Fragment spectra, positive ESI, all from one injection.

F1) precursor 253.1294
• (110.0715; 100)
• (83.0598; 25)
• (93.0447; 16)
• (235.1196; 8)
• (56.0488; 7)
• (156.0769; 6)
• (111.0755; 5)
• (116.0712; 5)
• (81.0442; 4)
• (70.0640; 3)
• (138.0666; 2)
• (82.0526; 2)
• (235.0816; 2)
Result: [M+H]+ of C11H16N4O3; a weak lead is Histidylproline, NC(Cc1c[nH]cn1)C(=O)N1CCCC1C(=O)O or something close to it. Likely class: Carboxylic acids and derivatives. tR 1.2 min.
Peak assignments: 56.0488 C3H6N+; 81.0442 C4H5N2+; 83.0598 C4H7N2+; 93.0447 C5H5N2+; 110.0715 C5H8N3+; 116.0712 C5H10NO2+; 156.0769 C6H10N3O2+; 235.1196 C11H15N4O2+
Chance of each structure for C11H16N4O3 [M+H]+: Histidylproline, NC(Cc1c[nH]cn1)C(=O)N1CCCC1C(=O)O 0.43; Pro-His, O=C(O)C(Cc1cnc[nH]1)NC(=O)C1CCCN1 0.03; none of these 0.54

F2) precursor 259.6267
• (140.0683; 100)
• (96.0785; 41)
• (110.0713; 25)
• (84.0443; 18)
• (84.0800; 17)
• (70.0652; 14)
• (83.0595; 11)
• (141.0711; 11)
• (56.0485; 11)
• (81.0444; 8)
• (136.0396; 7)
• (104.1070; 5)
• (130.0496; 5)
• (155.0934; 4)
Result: Formula: undetermined. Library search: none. tR 1.3 min.

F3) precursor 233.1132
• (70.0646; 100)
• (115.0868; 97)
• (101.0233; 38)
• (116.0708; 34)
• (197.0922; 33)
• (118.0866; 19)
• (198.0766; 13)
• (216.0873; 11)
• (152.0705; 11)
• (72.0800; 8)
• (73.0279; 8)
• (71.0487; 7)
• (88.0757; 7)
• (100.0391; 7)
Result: [M+H]+ of C9H16N2O5, probably N2-Succinyl-ornithine, NCCCC(NC(=O)CCC(=O)O)C(=O)O. Likely class: Carboxylic acids and derivatives. tR 1.3 min.
Peak assignments: 70.0646 C4H8N+; 71.0487 C4H7O+; 72.0800 C4H10N+; 73.0279 C3H5O2+; 88.0757 C4H10NO+; 100.0391 C4H6NO2+; 101.0233 C4H5O3+ from *C(=O)CCC(=O)O; 115.0868 C5H11N2O+; 116.0708 C5H10NO2+ from *C(CCCN)C(=O)O; 118.0866 C5H12NO2+ from *C(CCCN)C(=O)O; 152.0705 C8H10NO2+; 197.0922 C9H13N2O3+; 198.0766 C9H12NO4+; 216.0873 C9H14NO5+
Chance of each structure for C9H16N2O5 [M+H]+: N2-Succinyl-ornithine, NCCCC(NC(=O)CCC(=O)O)C(=O)O 0.74; none of these 0.26

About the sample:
Source: Pseudomonas aeruginosa
Acquired on: timsTOF Pro
Run details: method: reversed-phase C18 LC-MS, ESI positive, timsTOF Pro; material: bacterial cell pellet; time: grown to OD600 about 2; strain: isolate CH2706; medium: LB medium; extract: methanol
Title: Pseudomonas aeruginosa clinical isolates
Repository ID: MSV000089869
